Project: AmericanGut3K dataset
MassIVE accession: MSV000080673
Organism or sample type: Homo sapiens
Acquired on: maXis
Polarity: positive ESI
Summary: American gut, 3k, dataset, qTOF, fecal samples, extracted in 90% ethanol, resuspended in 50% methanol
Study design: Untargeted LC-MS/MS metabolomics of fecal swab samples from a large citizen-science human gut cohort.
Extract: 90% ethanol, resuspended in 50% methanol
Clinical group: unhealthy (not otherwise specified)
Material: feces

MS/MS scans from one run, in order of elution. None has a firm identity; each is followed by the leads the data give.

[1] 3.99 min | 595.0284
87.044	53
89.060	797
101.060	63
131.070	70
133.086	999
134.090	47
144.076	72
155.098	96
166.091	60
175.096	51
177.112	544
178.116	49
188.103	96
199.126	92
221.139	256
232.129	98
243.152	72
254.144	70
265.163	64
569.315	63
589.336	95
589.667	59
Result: Fragments with one fitting formula: 144.076 C5H10N3O2+, 133.086 C6H13O3+, 131.070 C6H11O3+, 101.060 C5H9O2+, 89.060 C4H9O2+, 87.044 C4H7O2+.

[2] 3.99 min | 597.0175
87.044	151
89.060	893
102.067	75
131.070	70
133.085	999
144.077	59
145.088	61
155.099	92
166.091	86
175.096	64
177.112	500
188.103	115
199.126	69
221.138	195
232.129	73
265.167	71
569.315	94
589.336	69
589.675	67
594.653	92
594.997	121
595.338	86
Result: Fragments with one fitting formula: 131.070 C6H11O3+, 89.060 C4H9O2+, 87.044 C4H7O2+.

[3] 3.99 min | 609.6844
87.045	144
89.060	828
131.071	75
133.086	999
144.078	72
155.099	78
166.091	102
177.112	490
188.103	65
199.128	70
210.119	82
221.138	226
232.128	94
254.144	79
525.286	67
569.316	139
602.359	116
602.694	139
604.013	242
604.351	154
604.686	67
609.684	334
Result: Fragments with one fitting formula: 133.086 C6H13O3+, 131.071 C6H11O3+, 89.060 C4H9O2+, 87.045 C4H7O2+.

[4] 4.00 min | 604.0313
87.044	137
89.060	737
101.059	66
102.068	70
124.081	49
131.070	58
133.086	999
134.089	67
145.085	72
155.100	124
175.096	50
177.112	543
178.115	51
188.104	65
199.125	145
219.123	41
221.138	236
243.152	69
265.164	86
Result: Fragments with one fitting formula: 133.086 C6H13O3+, 131.070 C6H11O3+, 101.059 C5H9O2+, 89.060 C4H9O2+, 87.044 C4H7O2+.

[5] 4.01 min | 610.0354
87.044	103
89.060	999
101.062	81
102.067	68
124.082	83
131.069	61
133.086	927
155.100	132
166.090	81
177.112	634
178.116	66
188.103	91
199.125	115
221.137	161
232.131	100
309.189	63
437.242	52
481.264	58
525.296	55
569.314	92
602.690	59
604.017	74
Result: Fragments with one fitting formula: 133.086 C6H13O3+, 89.060 C4H9O2+, 87.044 C4H7O2+.

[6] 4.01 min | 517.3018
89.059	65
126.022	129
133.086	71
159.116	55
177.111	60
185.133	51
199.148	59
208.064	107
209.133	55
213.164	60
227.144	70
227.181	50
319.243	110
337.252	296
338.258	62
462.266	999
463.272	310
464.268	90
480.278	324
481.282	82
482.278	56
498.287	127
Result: Fragments with one fitting formula: 159.116 C12H15+, 133.086 C6H13O3+.

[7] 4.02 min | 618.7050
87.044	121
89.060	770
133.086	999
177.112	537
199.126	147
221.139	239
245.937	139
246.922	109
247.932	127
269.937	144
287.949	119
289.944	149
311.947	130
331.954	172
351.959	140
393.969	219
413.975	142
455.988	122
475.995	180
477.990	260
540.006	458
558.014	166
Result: Fragments with one fitting formula: 133.086 C6H13O3+, 89.060 C4H9O2+, 87.044 C4H7O2+.

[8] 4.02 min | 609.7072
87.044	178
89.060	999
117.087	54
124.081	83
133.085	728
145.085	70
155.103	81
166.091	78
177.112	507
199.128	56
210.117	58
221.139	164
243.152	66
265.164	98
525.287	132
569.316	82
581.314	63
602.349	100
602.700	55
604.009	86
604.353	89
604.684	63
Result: Fragments with one fitting formula: 89.060 C4H9O2+, 87.044 C4H7O2+.

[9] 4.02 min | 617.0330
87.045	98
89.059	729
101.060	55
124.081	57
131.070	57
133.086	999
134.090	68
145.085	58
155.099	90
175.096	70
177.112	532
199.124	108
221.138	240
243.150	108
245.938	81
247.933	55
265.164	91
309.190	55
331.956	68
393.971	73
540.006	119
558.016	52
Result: Fragments with one fitting formula: 133.086 C6H13O3+, 131.070 C6H11O3+, 101.060 C5H9O2+, 89.059 C4H9O2+.

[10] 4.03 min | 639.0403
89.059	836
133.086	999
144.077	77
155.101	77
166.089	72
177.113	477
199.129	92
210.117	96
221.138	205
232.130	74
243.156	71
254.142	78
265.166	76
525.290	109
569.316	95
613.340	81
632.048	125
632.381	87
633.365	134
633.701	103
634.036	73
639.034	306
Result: Fragments with one fitting formula: 133.086 C6H13O3+, 89.059 C4H9O2+.

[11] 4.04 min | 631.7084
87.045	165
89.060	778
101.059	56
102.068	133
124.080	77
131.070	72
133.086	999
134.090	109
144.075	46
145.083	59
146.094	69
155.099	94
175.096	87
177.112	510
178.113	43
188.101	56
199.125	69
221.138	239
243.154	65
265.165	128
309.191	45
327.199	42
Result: Fragments with one fitting formula: 133.086 C6H13O3+, 89.060 C4H9O2+.

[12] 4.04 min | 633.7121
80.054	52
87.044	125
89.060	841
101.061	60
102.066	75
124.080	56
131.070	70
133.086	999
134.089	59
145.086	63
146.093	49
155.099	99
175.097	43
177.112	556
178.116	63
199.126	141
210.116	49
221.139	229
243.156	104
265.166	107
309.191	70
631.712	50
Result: Fragments with one fitting formula: 145.086 C7H13O3+, 133.086 C6H13O3+, 102.066 C3H8N3O+, 89.060 C4H9O2+, 87.044 C4H7O2+.

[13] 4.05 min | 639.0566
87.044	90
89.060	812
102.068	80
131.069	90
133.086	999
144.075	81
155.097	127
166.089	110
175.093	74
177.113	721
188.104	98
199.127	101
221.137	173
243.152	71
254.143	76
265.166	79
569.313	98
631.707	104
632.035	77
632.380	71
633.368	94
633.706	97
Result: Fragments with one fitting formula: 133.086 C6H13O3+, 89.060 C4H9O2+, 87.044 C4H7O2+.

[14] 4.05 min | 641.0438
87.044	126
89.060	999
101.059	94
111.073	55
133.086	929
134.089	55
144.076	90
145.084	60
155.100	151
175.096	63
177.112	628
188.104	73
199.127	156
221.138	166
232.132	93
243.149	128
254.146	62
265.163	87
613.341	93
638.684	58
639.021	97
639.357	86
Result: Fragments with one fitting formula: 144.076 C5H10N3O2+, 133.086 C6H13O3+, 89.060 C4H9O2+, 87.044 C4H7O2+.

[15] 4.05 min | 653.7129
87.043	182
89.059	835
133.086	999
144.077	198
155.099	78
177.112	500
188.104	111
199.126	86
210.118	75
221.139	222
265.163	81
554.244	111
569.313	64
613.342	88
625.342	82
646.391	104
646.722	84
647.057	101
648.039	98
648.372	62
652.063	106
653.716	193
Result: Fragments with one fitting formula: 133.086 C6H13O3+, 89.059 C4H9O2+, 87.043 C4H7O2+.

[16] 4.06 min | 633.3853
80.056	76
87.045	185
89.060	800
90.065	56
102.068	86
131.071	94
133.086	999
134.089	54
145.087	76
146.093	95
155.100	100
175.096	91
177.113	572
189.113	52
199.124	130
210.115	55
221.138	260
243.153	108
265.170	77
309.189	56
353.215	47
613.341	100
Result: Fragments with one fitting formula: 133.086 C6H13O3+, 131.071 C6H11O3+, 89.060 C4H9O2+.

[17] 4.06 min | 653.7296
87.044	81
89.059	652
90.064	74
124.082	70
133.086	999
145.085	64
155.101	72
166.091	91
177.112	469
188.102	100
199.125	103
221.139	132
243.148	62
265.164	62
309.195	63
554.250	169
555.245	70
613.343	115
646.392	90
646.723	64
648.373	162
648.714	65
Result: Fragments with one fitting formula: 133.086 C6H13O3+, 89.059 C4H9O2+, 87.044 C4H7O2+.

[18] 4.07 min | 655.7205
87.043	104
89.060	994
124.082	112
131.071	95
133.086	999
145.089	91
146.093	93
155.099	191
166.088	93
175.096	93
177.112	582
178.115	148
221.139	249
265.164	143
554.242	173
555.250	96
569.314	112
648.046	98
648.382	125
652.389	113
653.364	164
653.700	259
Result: Fragments with one fitting formula: 133.086 C6H13O3+, 131.071 C6H11O3+, 89.060 C4H9O2+.

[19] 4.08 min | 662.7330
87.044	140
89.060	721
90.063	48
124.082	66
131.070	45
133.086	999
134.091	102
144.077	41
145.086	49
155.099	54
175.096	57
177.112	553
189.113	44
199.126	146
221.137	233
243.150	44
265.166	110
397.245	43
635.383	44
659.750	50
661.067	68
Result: Fragments with one fitting formula: 133.086 C6H13O3+, 89.060 C4H9O2+, 87.044 C4H7O2+.

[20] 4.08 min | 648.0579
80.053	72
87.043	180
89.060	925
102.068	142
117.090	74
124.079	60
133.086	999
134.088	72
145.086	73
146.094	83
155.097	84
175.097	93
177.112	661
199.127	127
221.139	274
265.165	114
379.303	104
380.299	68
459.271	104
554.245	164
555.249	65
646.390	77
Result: Fragments with one fitting formula: 145.086 C7H13O3+, 133.086 C6H13O3+, 89.060 C4H9O2+, 87.043 C4H7O2+.

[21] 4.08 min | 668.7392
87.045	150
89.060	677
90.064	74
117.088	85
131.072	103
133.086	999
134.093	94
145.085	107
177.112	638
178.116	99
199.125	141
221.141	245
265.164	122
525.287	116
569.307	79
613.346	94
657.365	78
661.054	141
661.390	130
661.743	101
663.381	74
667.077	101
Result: Fragments with one fitting formula: 145.085 C7H13O3+, 133.086 C6H13O3+, 89.060 C4H9O2+.

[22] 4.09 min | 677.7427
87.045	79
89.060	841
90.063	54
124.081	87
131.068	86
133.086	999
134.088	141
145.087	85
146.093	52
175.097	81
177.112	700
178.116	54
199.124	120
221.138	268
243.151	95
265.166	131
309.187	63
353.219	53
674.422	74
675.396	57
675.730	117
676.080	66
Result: Fragments with one fitting formula: 133.086 C6H13O3+, 89.060 C4H9O2+, 87.045 C4H7O2+.
